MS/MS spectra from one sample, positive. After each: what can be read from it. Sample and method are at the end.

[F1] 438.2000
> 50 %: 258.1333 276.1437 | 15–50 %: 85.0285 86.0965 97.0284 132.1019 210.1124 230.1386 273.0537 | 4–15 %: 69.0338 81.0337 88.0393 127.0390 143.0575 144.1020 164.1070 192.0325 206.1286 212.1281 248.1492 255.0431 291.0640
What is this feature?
By mass alone: 144.1020 C7H14NO2+, 132.1019 C6H14NO2+, 127.0390 C6H7O3+, 97.0284 C5H5O2+, 88.0393 C3H6NO2+, 86.0965 C5H12N+, 85.0285 C4H5O2+, 69.0338 C4H5O+. It comes off at 0.4 min.

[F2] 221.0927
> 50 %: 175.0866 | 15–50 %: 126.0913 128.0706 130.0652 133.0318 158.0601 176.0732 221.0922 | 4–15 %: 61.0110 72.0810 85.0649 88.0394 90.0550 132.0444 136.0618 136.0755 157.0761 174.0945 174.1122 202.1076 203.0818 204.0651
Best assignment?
Tentative composition C11H13N2O3+. A better scan would help confirm this. It comes off at 0.4 min.
Structure candidates for C11H12N2O3 [M+H]+, most likely first: 0.09 Oxindolylalanine, NC(CC1C(=O)Nc2ccccc21)C(=O)O; 0.04 2-hydroxy-tryptophan, NC(Cc1c(O)[nH]c2ccccc12)C(=O)O; 0.87 something else

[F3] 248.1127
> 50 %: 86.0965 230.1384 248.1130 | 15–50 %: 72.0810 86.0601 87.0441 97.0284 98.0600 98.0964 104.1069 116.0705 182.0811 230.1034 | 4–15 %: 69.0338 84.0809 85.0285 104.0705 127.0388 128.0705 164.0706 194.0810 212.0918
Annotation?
Peaks explained: 98.0600 C5H8NO+, 86.0965 C5H12N+. The ion is C10H18NO6+. It comes off at 0.4 min.

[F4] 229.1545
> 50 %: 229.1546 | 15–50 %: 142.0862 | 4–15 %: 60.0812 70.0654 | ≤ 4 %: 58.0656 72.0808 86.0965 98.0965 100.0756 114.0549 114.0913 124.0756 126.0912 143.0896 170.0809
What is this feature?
[M]+ of C11H21N2O3, probably Tmap, CC(C(=O)N1CCCC1C(=O)[O-])[N+](C)(C)C. Class: Carboxylic acids and derivatives. It comes off at 0.3 min.
Structure candidates for C11H20N2O3 [M]+, most likely first: 0.71 Tmap, CC(C(=O)N1CCCC1C(=O)[O-])[N+](C)(C)C; 0.29 something else

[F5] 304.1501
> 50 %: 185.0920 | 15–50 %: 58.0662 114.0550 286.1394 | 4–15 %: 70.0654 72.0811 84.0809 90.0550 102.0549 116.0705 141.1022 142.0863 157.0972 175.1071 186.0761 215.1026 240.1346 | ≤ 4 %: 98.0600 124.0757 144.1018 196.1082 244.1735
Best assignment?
Fragments: 286.1394 C12H20N3O5+, 185.0920 C8H13N2O3+, 114.0550 C5H8NO2+. [M+H]+ of C12H21N3O6, probably Nicotianamine, NC(CCNC(CCN1CCC1C(=O)O)C(=O)O)C(=O)O. Class: Carboxylic acids and derivatives. It comes off at 0.4 min.
Structure candidates for C12H21N3O6 [M+H]+, most likely first: 0.73 Nicotianamine, NC(CCNC(CCN1CCC1C(=O)O)C(=O)O)C(=O)O; 0.27 something else

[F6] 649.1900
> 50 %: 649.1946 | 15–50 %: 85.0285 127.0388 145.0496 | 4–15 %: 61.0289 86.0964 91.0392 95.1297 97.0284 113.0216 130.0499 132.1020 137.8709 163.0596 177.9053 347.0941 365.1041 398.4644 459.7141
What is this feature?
By mass alone: 145.0496 C6H9O4+, 132.1020 C6H14NO2+, 130.0499 C5H8NO3+, 127.0388 C6H7O3+, 97.0284 C5H5O2+, 91.0392 C3H7O3+, 86.0964 C5H12N+, 85.0285 C4H5O2+. It comes off at 0.4 min.

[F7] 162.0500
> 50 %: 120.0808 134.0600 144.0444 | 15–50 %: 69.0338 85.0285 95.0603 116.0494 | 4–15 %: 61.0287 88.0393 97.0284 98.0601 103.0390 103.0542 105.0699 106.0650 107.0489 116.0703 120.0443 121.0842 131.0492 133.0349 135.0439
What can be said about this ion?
By mass alone: 103.0542 C8H7+, 95.0603 C5H7N2+, 88.0393 C3H6NO2+, 61.0287 C2H5O2+. It comes off at 0.5 min.

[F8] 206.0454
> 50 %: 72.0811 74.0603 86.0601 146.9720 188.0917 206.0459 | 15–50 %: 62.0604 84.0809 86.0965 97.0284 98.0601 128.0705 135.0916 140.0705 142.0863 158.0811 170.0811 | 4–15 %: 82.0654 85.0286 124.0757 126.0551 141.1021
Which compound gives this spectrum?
C5H13NNaO4S+; most likely C5H13NO4S as [M+Na]+. No structure assigned. A better scan would help confirm this. It comes off at 0.3 min.
Structure candidates, most likely first: 0.39 choline sulfate, C[N+](C)(C)CCOS(=O)(=O)[O-] as [M+Na]+; 0.03 (2-hydroxy-2-sulfoethyl)-trimethylazanium, C[N+](C)(C)CC(O)S(=O)(=O)O as [M+Na]+; 0.58 something else

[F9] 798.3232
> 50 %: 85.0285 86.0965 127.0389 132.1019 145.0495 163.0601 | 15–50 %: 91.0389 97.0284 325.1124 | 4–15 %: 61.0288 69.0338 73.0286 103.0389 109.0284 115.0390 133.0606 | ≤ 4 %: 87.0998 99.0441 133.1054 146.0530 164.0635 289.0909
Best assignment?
Main product ions: 163.0601 C6H11O5+, 145.0495 C6H9O4+, 132.1019 C6H14NO2+, 86.0965 C5H12N+. Tentative composition C30H56NO23+. It comes off at 0.4 min.

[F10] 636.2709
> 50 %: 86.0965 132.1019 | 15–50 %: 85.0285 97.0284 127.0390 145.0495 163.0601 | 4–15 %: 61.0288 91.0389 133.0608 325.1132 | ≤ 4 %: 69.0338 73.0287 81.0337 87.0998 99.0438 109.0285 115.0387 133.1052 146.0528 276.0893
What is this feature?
By mass alone: 163.0601 C6H11O5+, 145.0495 C6H9O4+, 132.1019 C6H14NO2+, 127.0390 C6H7O3+, 97.0284 C5H5O2+, 91.0389 C3H7O3+, 86.0965 C5H12N+, 85.0285 C4H5O2+. It comes off at 0.4 min.

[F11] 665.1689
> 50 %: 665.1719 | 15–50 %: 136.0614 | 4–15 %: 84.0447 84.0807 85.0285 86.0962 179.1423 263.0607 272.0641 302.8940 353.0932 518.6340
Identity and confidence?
By mass alone: 136.0614 C5H6N5+, 86.0962 C5H12N+, 85.0285 C4H5O2+, 84.0807 C5H10N+, 84.0447 C4H6NO+. It comes off at 0.4 min.

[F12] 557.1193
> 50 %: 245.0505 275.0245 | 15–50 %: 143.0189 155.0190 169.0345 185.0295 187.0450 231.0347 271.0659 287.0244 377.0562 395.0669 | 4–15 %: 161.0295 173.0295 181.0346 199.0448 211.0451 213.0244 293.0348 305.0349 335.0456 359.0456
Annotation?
Losses from the precursor: C6H10O5 to 395.0669, C6H12O6 to 377.0562. It comes off at 0.3 min.

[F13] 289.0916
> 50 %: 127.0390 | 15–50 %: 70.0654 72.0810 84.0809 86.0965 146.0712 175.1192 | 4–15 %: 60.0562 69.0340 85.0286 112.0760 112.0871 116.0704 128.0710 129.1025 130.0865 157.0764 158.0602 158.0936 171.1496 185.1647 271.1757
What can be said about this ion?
Losses from the precursor: C6H10O5 to 127.0390. By mass alone: 146.0712 C8H8N3+, 127.0390 C6H7O3+, 116.0704 C5H10NO2+, 86.0965 C5H12N+, 85.0286 C4H5O2+, 84.0809 C5H10N+, 72.0810 C4H10N+, 70.0654 C4H8N+. It comes off at 0.5 min.

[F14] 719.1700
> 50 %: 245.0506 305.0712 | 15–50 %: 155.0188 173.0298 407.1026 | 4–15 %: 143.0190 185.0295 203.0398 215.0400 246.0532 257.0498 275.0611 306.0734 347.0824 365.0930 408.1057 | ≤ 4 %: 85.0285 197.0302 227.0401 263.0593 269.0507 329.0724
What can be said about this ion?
Ranked ion formulas (unconfirmed): C35H31N2O15+ (98% of fragment height). It comes off at 0.4 min.

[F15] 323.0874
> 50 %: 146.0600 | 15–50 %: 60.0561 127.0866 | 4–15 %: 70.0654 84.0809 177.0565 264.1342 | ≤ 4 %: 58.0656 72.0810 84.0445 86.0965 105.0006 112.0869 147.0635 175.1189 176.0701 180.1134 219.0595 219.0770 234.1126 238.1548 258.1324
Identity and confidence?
By mass alone: 127.0866 C6H11N2O+, 84.0809 C5H10N+, 70.0654 C4H8N+. It comes off at 0.5 min.

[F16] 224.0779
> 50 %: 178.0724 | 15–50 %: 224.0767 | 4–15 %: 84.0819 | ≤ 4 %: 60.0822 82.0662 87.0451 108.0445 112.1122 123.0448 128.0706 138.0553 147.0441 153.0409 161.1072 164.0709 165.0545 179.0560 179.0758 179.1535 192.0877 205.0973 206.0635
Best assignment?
C8H10N5O3+; most likely C8H9N5O3 as [M+H]+. No structure assigned. A better scan would help confirm this. It comes off at 0.4 min.
Structure candidates for C8H9N5O3 [M+H]+, most likely first: 0.37 2-[(6-oxo-1,7-dihydropurin-2-yl)amino]propanoic acid, CC(Nc1nc2nc[nH]c2c(=O)[nH]1)C(=O)O; 0.63 something else

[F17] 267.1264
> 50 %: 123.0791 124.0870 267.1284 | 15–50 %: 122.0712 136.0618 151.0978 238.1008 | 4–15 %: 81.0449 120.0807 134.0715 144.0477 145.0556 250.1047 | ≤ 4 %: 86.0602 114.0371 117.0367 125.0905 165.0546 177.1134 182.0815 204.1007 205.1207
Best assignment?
Fragments: 151.0978 C7H11N4+, 124.0870 C6H10N3+, 122.0712 C6H8N3+. Tentative composition C12H19N4OS+. It comes off at 0.5 min.

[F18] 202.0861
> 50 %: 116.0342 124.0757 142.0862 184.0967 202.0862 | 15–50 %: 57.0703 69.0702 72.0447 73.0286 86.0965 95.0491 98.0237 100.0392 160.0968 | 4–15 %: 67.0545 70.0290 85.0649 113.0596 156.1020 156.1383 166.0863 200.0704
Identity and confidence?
Tentative composition C12H12NO2+. It comes off at 0.5 min.

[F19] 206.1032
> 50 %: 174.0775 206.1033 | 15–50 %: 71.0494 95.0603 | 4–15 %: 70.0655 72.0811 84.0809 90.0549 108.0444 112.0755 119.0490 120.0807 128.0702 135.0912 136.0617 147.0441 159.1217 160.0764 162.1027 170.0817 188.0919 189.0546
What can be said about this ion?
Ranked ion formulas (unconfirmed): C9H12N5O+ (67% of fragment height). Losses from the precursor: H2O to 188.0919, CH4O to 174.0775. By mass alone: 174.0775 C8H8N5+, 162.1027 C9H12N3+, 136.0617 C5H6N5+, 95.0603 C5H7N2+, 84.0809 C5H10N+, 72.0811 C4H10N+, 71.0494 C4H7O+. It comes off at 0.5 min.

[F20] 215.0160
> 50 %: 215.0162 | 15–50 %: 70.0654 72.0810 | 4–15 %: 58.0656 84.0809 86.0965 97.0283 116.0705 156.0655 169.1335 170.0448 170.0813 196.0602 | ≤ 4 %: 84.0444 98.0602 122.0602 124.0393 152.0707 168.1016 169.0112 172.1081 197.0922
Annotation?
No confident match or formula. It comes off at 0.3 min.

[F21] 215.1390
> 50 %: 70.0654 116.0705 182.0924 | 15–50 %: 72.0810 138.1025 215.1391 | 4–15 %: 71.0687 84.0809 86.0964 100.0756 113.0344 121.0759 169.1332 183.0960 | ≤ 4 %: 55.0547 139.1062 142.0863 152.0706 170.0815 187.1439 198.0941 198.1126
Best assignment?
Main product ions: 116.0705 C5H10NO2+, 72.0810 C4H10N+, 70.0654 C4H8N+. C10H19N2O3+; most likely C10H18N2O3 as [M+H]+. No structure assigned. It comes off at 0.4 min.

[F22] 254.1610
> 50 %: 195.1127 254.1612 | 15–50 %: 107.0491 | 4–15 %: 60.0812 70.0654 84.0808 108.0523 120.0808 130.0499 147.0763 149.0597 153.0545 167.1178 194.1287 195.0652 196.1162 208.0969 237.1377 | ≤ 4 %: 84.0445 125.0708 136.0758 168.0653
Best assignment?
C11H20N5O2+; most likely C11H19N5O2 as [M+H]+. No structure assigned. It comes off at 0.4 min.
Structure candidates for C11H19N5O2 [M+H]+, most likely first: 0.39 Verpacamide A, NC(N)=NCCCC1NC(=O)C2CCCN2C1=O; 0.61 something else

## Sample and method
Source given for the study: C57BL/6N
Mass spectrometer: Q Exactive
Study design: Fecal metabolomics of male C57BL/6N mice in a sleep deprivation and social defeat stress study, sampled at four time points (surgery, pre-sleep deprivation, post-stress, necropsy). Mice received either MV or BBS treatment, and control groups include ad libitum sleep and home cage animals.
Sample metadata: method: C18 reverse phase, positive mode, Q Exactive; extract: methanol-water (1:1); material: control food; time: surgery; latitude and longitude as deposited: 42.06 N, 87.67 W
Dataset: ONR Primary - Stool
